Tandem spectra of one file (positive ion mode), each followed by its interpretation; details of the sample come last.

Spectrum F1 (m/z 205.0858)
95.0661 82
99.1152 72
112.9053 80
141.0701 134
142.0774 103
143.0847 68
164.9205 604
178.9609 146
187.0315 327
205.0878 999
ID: Reads as inorganic or metal-containing ion. A better scan would help confirm this. Estimated probability 0.78. Elutes at 12.0 min.

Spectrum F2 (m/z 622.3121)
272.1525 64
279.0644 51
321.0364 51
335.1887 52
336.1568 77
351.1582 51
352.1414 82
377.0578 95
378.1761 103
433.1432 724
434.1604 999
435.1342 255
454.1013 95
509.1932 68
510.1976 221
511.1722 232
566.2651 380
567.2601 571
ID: Ion formula probably C33H51O7P2+. The selected precursor is its M+1 isotope peak. Elutes at 12.1 min.

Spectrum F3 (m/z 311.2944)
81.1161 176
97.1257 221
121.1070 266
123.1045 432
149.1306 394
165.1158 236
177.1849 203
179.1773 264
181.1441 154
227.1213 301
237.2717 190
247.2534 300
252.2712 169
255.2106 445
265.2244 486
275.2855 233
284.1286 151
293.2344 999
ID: No confident match or formula. Elutes at 12.7 min.

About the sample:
Organism or sample type: Homo sapiens
MS platform: LTQ Orbitrap Velos
Strain: Huh7 cell line
Treatment: Zika virus infection
Method: positive ion mode lipidomics, LC-MS/MS
Material: cultured cells (lipid extract)
Time: 24 h post infection
Data set: A global lipid map defines a network essential for Zika virus replication
